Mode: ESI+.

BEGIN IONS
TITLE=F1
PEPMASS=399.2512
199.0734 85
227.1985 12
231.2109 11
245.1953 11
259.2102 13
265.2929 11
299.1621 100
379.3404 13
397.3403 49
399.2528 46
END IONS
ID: [M+H]+ of C18H39O7P; a weak lead is Tri(butoxyethyl)phosphate, CCCCOCCOP(=O)(OCCOCCCC)OCCOCCCC or something close to it. Class: Organic phosphoric acids and derivatives. (p = 0.52). tR 9.2 min.
Chance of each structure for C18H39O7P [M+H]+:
- Tri(butoxyethyl)phosphate, CCCCOCCOP(=O)(OCCOCCCC)OCCOCCCC 0.61
- tris[1-(2-methylpropoxy)ethyl] phosphate, CC(C)COC(C)OP(=O)(OC(C)OCC(C)C)OC(C)OCC(C)C 0.09
- not listed 0.30
Peak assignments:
- 399.2528: C18H40O7P+ precursor
- 299.1621: C12H28O6P+
- 231.2109: C17H27+
- 199.0734: C6H16O5P+

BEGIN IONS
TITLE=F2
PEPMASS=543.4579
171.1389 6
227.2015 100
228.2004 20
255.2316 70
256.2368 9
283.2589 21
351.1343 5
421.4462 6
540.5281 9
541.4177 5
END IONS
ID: Ion C32H63O6+, likely [M+H]+ of C32H62O6; structure open. (p = 0.84). tR 9.8 min.
Peak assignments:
- 255.2316: C16H31O2+
- 227.2015: C14H27O2+

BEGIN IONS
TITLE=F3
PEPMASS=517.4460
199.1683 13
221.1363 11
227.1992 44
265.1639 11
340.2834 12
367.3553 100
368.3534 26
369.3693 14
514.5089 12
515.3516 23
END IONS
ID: Tentative composition C30H61O6+. (p = 0.81). tR 9.2 min.
Peak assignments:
- 367.3553: C24H47O2+
- 265.1639: C12H25O6+
- 227.1992: C14H27O2+
- 199.1683: C12H23O2+

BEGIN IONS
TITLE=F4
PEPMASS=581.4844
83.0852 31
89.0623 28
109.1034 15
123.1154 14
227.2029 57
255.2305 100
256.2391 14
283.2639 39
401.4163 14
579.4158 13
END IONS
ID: Low-mass fragments fit 83.0852 C6H11+. tR 9.1 min.

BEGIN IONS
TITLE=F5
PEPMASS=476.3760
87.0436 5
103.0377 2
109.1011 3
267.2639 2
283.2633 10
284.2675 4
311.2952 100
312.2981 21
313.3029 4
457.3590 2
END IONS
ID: Formula candidates: C26H54NO4S+ (67% of fragment height); C29H50NO4+ (65% of fragment height). tR 8.1 min.

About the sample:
Organism or sample type: Homo sapiens
MS platform: maXis
Study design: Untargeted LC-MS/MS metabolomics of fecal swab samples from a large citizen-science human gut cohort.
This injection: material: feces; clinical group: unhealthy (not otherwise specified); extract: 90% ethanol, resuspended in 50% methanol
Title: AmericanGut3K dataset
Accession: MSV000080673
